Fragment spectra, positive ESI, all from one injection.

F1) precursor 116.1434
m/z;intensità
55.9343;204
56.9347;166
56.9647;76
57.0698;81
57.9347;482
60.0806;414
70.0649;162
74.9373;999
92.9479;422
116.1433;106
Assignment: Tentative composition C7H18N+. This spectrum alone may not be enough to confirm it. Some main peaks are unassigned, so the spectrum may be mixed. Observed at 76 s.

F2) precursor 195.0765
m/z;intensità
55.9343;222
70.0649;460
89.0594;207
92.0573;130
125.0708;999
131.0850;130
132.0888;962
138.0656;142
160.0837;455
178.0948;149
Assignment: Tentative composition C9H11N2O3+. Some main peaks are unassigned, so the spectrum may be mixed. Observed at 86 s.

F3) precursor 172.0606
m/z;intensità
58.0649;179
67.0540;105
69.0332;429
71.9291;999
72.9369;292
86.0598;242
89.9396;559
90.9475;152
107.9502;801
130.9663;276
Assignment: Tentative composition C7H10NO4+. Some main peaks are unassigned, so the spectrum may be mixed. Observed at 87 s.

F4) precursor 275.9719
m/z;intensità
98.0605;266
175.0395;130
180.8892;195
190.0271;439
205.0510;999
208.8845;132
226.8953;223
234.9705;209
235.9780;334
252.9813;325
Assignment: Reads as iron adduct ion (FeC8H11NO4Cl+). Confidence 0.51. Observed at 88 s.

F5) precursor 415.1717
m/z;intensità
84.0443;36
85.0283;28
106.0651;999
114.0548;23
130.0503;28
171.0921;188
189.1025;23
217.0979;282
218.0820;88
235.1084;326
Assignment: Mass differences fit C6H12O6 to 235.1084. Small ions: 171.0921 C11H11N2+, 106.0651 C7H8N+. Observed at 107 s.

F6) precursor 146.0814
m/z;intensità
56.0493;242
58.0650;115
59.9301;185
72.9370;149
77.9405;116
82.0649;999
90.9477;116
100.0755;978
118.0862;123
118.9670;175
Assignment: Likely formula C6H11NO3 ([M+H]+, ion C6H12NO3+). Class: Carboxylic acids and derivatives. Confidence 0.87. Observed at 107 s.
Possible structures for C6H11NO3 [M+H]+ (probability): 0.13 CN1CC(O)CC1C(=O)O; 0.04 O=C(O)C1CCC(O)CN1; 0.83 other
Peak formulas, by exact mass: m/z 56.0493 C3H6N+ (loss of C3H6O3); m/z 58.0650 C3H8N+ (loss of C3H4O3); m/z 82.0649 C5H8N+ (loss of CH2O2 + H2O); m/z 100.0755 C5H10NO+ (loss of CH2O2); m/z 118.0862 C5H12NO2+ (loss of CO)

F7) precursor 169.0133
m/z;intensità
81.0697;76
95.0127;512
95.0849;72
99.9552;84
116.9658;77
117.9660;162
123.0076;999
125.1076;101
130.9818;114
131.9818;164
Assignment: Likely formula C7H4O5 ([M+H]+, ion C7H5O5+). Confidence 0.86. Observed at 122 s.
Peak formulas, by exact mass: m/z 95.0127 C5H3O2+ (loss of C2H2O3)

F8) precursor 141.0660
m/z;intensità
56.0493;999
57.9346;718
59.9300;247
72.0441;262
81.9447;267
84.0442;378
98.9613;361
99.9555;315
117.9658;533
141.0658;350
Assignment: [M+H]+ of C6H8N2O2; best candidate, uncertain: 1,3-dimethyluracil, Cn1ccc(=O)n(C)c1=O. Some main peaks are unassigned, so the spectrum may be mixed. Observed at 125 s.

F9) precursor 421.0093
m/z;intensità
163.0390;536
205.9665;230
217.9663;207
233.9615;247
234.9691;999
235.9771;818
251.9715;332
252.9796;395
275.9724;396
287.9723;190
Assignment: Reads as inorganic or metal-containing ion. Confidence 0.65. Observed at 150 s.

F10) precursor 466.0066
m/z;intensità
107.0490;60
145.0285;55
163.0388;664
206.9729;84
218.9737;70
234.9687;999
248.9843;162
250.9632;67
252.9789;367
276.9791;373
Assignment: Reads as inorganic or metal-containing ion. Confidence 0.80. Observed at 150 s.

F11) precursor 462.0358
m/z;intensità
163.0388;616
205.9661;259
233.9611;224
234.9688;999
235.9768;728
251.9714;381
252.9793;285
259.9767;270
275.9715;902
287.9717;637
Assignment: Reads as inorganic or metal-containing ion. Confidence 0.80. Observed at 153 s.

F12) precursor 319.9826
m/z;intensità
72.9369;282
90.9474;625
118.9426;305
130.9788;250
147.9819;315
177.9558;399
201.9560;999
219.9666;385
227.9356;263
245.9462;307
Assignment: Reads as inorganic or metal-containing ion. Confidence 0.65. Observed at 156 s.

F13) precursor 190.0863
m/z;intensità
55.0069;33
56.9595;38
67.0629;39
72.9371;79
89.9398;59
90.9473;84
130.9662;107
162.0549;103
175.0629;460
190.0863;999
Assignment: Likely formula C11H11NO2 ([M+H]+, ion C11H12NO2+). Confidence 0.84. Observed at 161 s.
Peak formulas, by exact mass: m/z 162.0549 C9H8NO2+ (loss of C2H4); m/z 175.0629 C10H9NO2+•; m/z 190.0863 C11H12NO2+ precursor

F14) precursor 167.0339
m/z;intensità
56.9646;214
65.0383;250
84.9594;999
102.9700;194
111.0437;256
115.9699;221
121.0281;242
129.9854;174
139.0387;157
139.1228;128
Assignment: Likely formula C8H6O4 ([M+H]+, ion C8H7O4+). Some main peaks are unassigned, so the spectrum may be mixed. Observed at 162 s.

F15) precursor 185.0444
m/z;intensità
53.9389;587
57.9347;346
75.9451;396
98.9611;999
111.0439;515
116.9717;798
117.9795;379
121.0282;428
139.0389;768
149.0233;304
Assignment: Likely formula C8H8O5 ([M+H]+, ion C8H9O5+). Some main peaks are unassigned, so the spectrum may be mixed. Observed at 162 s.

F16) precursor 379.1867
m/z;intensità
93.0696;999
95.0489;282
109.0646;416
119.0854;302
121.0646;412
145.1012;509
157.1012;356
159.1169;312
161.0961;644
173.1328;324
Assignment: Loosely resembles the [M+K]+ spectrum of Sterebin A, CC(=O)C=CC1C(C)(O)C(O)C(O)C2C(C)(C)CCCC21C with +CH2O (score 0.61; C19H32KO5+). Small ions: 173.1328 C13H17+, 159.1169 C12H15+, 157.1012 C12H13+, 145.1012 C11H13+, 121.0646 C8H9O+, 119.0854 C9H11+, 109.0646 C7H9O+, 95.0489 C6H7O+, 93.0696 C7H9+. Observed at 167 s.

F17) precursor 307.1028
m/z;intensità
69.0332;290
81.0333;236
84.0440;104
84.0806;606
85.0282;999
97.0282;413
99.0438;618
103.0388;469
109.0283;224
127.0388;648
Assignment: Tentative formulas, best first: C13H15N4O5+ (89% of fragment height). Mass differences fit C6H12O6 to 127.0388. Small ions: 127.0388 C6H7O3+, 109.0283 C6H5O2+, 103.0388 C4H7O3+, 99.0438 C5H7O2+, 97.0282 C5H5O2+, 85.0282 C4H5O2+, 84.0806 C5H10N+, 84.0440 C4H6NO+, 81.0333 C5H5O+, 69.0332 C4H5O+. Observed at 174 s.

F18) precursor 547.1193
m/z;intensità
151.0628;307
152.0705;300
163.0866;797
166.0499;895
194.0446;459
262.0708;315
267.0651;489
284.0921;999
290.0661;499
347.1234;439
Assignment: Tentative formulas, best first: C24H23N2O13+ (100% of fragment height); C16H29N4O13P2+ (100% of fragment height). Assuming C24H23N2O13+: fragments: 347.1234 C17H19N2O6+, 290.0661 C14H12NO6+, 284.0921 C16H14NO4+, 267.0651 C16H11O4+, 262.0708 C13H12NO5+, 194.0446 C9H8NO4+, 166.0499 C8H8NO3+, 163.0866 C9H11N2O+, 152.0705 C8H10NO2+. Observed at 184 s.

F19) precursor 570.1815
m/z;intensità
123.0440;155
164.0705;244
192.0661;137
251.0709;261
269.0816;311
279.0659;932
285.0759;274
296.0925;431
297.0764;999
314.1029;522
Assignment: Tentative composition C25H32NO14+. Confidence 0.65. Observed at 184 s.
Peak formulas, by exact mass: m/z 123.0440 C7H7O2+; m/z 164.0705 C9H10NO2+; m/z 192.0661 C10H10NO3+; m/z 251.0709 C16H11O3+; m/z 285.0759 C16H13O5+; m/z 297.0764 C17H13O5+; m/z 314.1029 C17H16NO5+

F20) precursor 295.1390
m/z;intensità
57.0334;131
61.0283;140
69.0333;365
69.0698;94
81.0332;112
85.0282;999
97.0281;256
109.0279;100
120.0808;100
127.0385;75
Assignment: Tentative formulas, best first: C12H23O8+ (79% of fragment height). Top candidate: [M+H]+ of C12H22O8. Assuming C12H23O8+: fragment formulas: 127.0385 C6H7O3+, 109.0279 C6H5O2+, 97.0281 C5H5O2+, 85.0282 C4H5O2+, 81.0332 C5H5O+, 69.0698 C5H9+, 69.0333 C4H5O+, 61.0283 C2H5O2+, 57.0334 C3H5O+. Observed at 202 s.

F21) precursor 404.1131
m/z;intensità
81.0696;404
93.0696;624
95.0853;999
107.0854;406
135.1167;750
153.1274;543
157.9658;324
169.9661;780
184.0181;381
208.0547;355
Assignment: Tentative formulas, best first: C15H22N3O8S+ (96% of fragment height). Small ions: 153.1274 C10H17O+, 135.1167 C10H15+, 107.0854 C8H11+, 95.0853 C7H11+, 93.0696 C7H9+, 81.0696 C6H9+. Observed at 202 s.

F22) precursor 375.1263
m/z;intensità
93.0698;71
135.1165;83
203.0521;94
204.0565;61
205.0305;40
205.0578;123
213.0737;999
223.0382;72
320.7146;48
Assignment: Tentative composition C14H24NaO10+. Confidence 0.51. Observed at 203 s.
Possible structures for C14H24O10 [M+Na]+ (probability): 0.13 Dactylorhin C, CC(C)CC(CC(=O)O)(OC1OC(CO)C(O)C(O)C1O)C(=O)O; 0.87 other
Peak formulas, by exact mass: m/z 93.0698 C7H9+; m/z 135.1165 C10H15+; m/z 203.0521 C6H12NaO6+; m/z 213.0737 C8H14NaO5+

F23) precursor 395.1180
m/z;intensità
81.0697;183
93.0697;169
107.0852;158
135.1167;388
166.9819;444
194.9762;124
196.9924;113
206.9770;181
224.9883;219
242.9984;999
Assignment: Small ions: 135.1167 C10H15+, 107.0852 C8H11+, 93.0697 C7H9+, 81.0697 C6H9+. Observed at 204 s.

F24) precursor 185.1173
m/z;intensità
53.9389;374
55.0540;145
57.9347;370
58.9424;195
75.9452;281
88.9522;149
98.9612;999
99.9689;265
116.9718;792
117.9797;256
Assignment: Tentative composition C10H17O3+. This ion alone may not settle the call. Some main peaks are unassigned, so the spectrum may be mixed. Observed at 210 s.

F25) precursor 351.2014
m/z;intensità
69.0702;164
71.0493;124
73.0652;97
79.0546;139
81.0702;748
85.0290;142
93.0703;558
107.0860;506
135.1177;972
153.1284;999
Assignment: Likely formula C16H30O8 ([M+H]+, ion C16H31O8+). Confidence 0.73. Observed at 211 s.
Peak formulas, by exact mass: m/z 69.0702 C5H9+; m/z 71.0493 C4H7O+; m/z 73.0652 C4H9O+; m/z 79.0546 C6H7+; m/z 81.0702 C6H9+; m/z 85.0290 C4H5O2+; m/z 93.0703 C7H9+; m/z 107.0860 C8H11+

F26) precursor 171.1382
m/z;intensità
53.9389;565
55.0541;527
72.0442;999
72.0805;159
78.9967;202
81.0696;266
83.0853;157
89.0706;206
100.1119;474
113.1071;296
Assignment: Likely formula C10H18O2 ([M+H]+, ion C10H19O2+). Some main peaks are unassigned, so the spectrum may be mixed. Observed at 211 s.

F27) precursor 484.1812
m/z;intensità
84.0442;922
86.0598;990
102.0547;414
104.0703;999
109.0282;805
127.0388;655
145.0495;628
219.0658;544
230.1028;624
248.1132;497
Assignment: Tentative composition C22H30NO11+. Confidence 0.81. Observed at 215 s.
Peak formulas, by exact mass: m/z 84.0442 C4H6NO+; m/z 86.0598 C4H8NO+; m/z 102.0547 C4H8NO2+; m/z 104.0703 C4H10NO2+; m/z 109.0282 C6H5O2+; m/z 127.0388 C6H7O3+; m/z 145.0495 C6H9O4+; m/z 219.0658 C12H11O4+; m/z 230.1028 C10H16NO5+; m/z 248.1132 C10H18NO6+

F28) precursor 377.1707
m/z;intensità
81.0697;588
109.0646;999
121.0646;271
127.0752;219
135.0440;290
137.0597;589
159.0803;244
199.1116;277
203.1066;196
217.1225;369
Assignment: Tentative composition C19H25N2O6+. Confidence 0.81. Observed at 225 s.
Peak formulas, by exact mass: m/z 81.0697 C6H9+; m/z 109.0646 C7H9O+; m/z 121.0646 C8H9O+; m/z 127.0752 C7H11O2+; m/z 135.0440 C8H7O2+; m/z 137.0597 C8H9O2+; m/z 159.0803 C11H11O+; m/z 199.1116 C14H15O+; m/z 203.1066 C13H15O2+; m/z 217.1225 C14H17O2+

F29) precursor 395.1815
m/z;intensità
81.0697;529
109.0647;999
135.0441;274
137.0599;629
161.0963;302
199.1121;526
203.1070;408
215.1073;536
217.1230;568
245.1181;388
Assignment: Tentative composition C19H27N2O7+. This ion alone may not settle the call. Confidence 0.73. Observed at 225 s.
Peak formulas, by exact mass: m/z 81.0697 C6H9+; m/z 109.0647 C7H9O+; m/z 135.0441 C8H7O2+; m/z 137.0599 C8H9O2+; m/z 161.0963 C11H13O+; m/z 199.1121 C14H15O+; m/z 203.1070 C13H15O2+; m/z 215.1073 C14H15O2+

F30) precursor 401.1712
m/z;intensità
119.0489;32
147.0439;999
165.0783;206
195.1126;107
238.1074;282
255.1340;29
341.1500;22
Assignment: Tentative composition C21H25N2O6+. Confidence 0.75. Observed at 227 s.
Peak formulas, by exact mass: m/z 147.0439 C9H7O2+; m/z 165.0783 C9H11NO2+•; m/z 195.1126 C10H15N2O2+; m/z 238.1074 C12H16NO4+

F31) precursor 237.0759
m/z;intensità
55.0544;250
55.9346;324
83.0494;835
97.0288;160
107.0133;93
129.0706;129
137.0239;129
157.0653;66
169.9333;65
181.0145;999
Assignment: Tentative composition C12H13O5+. This ion alone may not settle the call. Confidence 0.71. Observed at 230 s.
Peak formulas, by exact mass: m/z 55.0544 C4H7+; m/z 83.0494 C5H7O+; m/z 97.0288 C5H5O2+; m/z 129.0706 C10H9+; m/z 137.0239 C7H5O3+; m/z 157.0653 C11H9O+ (loss of CH4O4)

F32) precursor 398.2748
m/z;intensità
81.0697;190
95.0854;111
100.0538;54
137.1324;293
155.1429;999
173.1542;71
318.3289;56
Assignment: Tentative formulas, best first: C18H40NO8+ (76% of fragment height). Top candidate: [M+NH4]+ of C18H36O8. Assuming C18H40NO8+: fragment formulas: 173.1542 C10H21O2+, 155.1429 C10H19O+, 137.1324 C10H17+, 95.0854 C7H11+, 81.0697 C6H9+. Observed at 234 s.

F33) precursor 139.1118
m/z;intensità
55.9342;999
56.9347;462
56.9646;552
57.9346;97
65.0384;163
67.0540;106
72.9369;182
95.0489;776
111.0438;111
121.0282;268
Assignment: Tentative composition C9H15O+. Some main peaks are unassigned, so the spectrum may be mixed. Observed at 235 s.

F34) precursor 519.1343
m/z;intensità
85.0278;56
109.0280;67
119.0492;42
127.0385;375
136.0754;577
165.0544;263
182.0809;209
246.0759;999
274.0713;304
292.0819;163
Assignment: The ion is C21H27O15+. This scan alone may not settle the call. Some main peaks are unassigned, so the spectrum may be mixed. Observed at 246 s.

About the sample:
Source: Piper
Acquired on: Orbitrap ID-X
Preparation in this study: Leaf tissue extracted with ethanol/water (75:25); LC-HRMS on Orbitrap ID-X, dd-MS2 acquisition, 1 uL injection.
This injection: material: leaf; method: LC-HRMS Orbitrap ID-X, dd-MS2, 1 uL injection; extract: ethanol/water 75:25
Title: Piper Plants LC-HRMS Screening
Accession: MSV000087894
